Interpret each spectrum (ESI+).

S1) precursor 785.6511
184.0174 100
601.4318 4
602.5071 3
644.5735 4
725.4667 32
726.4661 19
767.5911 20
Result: Best ion formula, uncertain: C45H90N2O6P+. A better scan would help confirm this. Elutes at 1317 s.

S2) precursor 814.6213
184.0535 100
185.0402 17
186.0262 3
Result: Best ion formula, uncertain: C46H87NO8P+. What was isolated is the M+2 isotope of that ion. Elutes at 1304 s.

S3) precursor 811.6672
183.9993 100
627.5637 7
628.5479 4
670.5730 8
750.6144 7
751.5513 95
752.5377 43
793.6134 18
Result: Best ion formula, uncertain: C47H92N2O6P+. A better scan would help confirm this. Much of the strong signal is not assigned to this ion. Elutes at 1342 s.

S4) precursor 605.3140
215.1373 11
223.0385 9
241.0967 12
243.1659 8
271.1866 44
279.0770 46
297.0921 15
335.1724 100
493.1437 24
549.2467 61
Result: The ion is C33H51O6P2+. A better scan would help confirm this. Elutes at 1207 s.

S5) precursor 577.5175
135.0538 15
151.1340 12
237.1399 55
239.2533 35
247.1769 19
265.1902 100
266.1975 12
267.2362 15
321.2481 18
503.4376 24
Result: The ion is C37H69O4+. A better scan would help confirm this. Elutes at 1249 s.

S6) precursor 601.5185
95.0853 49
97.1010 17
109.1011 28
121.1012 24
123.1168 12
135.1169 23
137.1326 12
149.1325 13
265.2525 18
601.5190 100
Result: Ion C39H69O4+, likely [M+H-H2O]+ of C39H70O5; structure open. Estimated probability 0.84. Elutes at 1179 s.
Peak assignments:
  601.5190 C39H69O4+ precursor
  265.2525 C18H33O+
  149.1325 C11H17+
  137.1326 C10H17+
  135.1169 C10H15+
  123.1168 C9H15+
  121.1012 C9H13+
  109.1011 C8H13+
  97.1010 C7H13+
  95.0853 C7H11+

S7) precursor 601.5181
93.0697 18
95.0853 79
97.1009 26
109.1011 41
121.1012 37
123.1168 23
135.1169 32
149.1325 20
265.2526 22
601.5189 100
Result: Ion C39H69O4+, likely [M+H-H2O]+ of C39H70O5; structure open. Estimated probability 0.84. Elutes at 1171 s.
Peak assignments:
  601.5189 C39H69O4+ precursor
  265.2526 C18H33O+
  149.1325 C11H17+
  135.1169 C10H15+
  123.1168 C9H15+
  121.1012 C9H13+
  109.1011 C8H13+
  97.1009 C7H13+
  95.0853 C7H11+
  93.0697 C7H9+

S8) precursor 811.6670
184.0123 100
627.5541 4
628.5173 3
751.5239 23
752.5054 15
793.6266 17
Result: The ion is C47H92N2O6P+. This ion alone may not settle the call. Elutes at 1333 s.

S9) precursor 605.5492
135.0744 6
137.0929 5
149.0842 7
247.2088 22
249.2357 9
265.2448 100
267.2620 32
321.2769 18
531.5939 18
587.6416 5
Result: Best ion formula, uncertain: C39H73O4+. A better scan would help confirm this. Elutes at 1342 s.

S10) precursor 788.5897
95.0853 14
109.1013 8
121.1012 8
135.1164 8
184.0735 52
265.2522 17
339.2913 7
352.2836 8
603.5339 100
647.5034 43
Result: Small ions: 135.1164 C10H15+, 121.1012 C9H13+, 109.1013 C8H13+, 95.0853 C7H11+. Elutes at 1026 s.

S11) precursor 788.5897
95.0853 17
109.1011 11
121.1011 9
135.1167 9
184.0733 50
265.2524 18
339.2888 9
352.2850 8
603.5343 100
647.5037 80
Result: Small ions: 135.1167 C10H15+, 121.1011 C9H13+, 109.1011 C8H13+, 95.0853 C7H11+. Elutes at 1034 s.

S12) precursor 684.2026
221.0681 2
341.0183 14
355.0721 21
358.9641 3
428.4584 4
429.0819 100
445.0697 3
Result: Reads as siloxane background ion. A better scan would help confirm this. Estimated probability 0.93. Elutes at 1294 s.

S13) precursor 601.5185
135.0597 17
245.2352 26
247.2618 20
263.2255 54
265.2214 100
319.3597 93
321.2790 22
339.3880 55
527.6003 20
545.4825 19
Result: Best ion formula, uncertain: C39H69O4+. Much of the strong signal is not assigned to this ion. Elutes at 1179 s.

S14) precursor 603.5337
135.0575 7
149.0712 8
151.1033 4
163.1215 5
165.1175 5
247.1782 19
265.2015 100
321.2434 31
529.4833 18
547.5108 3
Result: The ion is C39H71O4+. A better scan would help confirm this. Elutes at 1248 s.

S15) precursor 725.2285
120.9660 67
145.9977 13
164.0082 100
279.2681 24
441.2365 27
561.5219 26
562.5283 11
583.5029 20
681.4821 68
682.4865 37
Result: No confident match or formula. Elutes at 1299 s.

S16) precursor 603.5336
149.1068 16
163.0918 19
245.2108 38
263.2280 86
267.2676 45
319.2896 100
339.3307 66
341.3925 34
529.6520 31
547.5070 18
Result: The ion is C39H71O4+. A better scan would help confirm this. Elutes at 1276 s.

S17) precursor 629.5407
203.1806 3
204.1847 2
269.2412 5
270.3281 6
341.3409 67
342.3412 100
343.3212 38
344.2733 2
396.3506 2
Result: Best ion formula, uncertain: C41H71O4+. What was isolated is the M+2 isotope of that ion. Estimated probability 0.74. Elutes at 1026 s.

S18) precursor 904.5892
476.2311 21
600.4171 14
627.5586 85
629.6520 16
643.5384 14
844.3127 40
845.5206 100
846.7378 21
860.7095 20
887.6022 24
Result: Best ion formula, uncertain: C47H87NO13P+. Estimated probability 0.59. Elutes at 1033 s.
Peak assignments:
  845.5206 C44H78O13P+ (C3H9N lost)
  627.5586 C41H73NO3+•
  600.4171 C33H61O7P+•
  476.2311 C26H37O6P+•

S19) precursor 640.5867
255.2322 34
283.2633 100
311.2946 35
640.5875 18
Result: Best ion formula, uncertain: C39H78NO5+. Elutes at 1290 s.
Peak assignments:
  640.5875 C39H78NO5+ precursor
  311.2946 C20H39O2+
  283.2633 C18H35O2+
  255.2322 C16H31O2+

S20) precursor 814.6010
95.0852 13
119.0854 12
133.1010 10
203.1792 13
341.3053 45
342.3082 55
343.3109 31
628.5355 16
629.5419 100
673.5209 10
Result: Small ions: 133.1010 C10H13+, 119.0854 C9H11+, 95.0852 C7H11+. Elutes at 1050 s.

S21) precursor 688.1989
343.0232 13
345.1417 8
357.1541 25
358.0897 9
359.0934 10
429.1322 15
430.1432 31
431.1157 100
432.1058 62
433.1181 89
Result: Formula candidates: C34H35NNaO13+ (96% of fragment height). Elutes at 1300 s.

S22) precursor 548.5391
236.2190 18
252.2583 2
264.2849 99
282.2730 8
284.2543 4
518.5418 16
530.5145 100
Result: The ion is C36H70NO2+. A better scan would help confirm this. Much of the strong signal is not assigned to this ion. Elutes at 1340 s.

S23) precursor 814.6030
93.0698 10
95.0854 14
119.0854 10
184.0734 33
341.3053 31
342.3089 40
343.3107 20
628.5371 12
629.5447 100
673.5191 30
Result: Small ions: 119.0854 C9H11+, 95.0854 C7H11+, 93.0698 C7H9+. Elutes at 1069 s.

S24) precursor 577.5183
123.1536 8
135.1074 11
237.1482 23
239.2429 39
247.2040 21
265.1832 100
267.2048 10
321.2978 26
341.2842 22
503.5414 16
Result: Best ion formula, uncertain: C37H69O4+. Elutes at 1026 s.

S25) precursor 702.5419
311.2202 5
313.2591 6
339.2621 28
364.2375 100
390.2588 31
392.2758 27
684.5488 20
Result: The ion is C39H77NO7P+. A better scan would help confirm this. Elutes at 1302 s.

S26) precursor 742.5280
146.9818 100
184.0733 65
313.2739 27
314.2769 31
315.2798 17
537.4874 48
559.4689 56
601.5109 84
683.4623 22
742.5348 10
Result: Best ion formula, uncertain: C41H75NO8P+. Class: Glycerophospholipids. What was isolated is the M+2 isotope of that ion. Estimated probability 0.88. Elutes at 1147 s.

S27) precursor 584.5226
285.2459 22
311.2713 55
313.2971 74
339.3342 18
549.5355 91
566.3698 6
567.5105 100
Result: Best ion formula, uncertain: C35H70NO5+. Much of the strong signal is not assigned to this ion. Elutes at 1321 s.

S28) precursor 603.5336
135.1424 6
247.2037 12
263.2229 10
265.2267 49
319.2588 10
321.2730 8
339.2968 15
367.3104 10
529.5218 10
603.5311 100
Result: The ion is C39H71O4+. A better scan would help confirm this. Elutes at 1268 s.

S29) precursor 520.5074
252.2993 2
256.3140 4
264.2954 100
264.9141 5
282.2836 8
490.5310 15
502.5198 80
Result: The ion is C34H66NO2+. A better scan would help confirm this. Much of the strong signal is not assigned to this ion. Elutes at 1239 s.

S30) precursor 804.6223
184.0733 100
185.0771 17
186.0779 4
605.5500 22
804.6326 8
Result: Best ion formula, uncertain: C46H88NNaO6P+. This ion alone may not settle the call. Estimated probability 0.71. Elutes at 1340 s.

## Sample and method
Organism: Homo sapiens
Instrument: LTQ Orbitrap Velos
Study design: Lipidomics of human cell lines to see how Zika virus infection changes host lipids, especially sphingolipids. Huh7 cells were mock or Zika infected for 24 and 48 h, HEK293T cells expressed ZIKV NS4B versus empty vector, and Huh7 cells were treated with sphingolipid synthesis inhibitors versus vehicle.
Treatment: Zika virus infection
Material: cultured cells (lipid extract)
Time: 48 h post infection
Method: positive ion mode lipidomics, LC-MS/MS
Strain: Huh7 cell line
Project: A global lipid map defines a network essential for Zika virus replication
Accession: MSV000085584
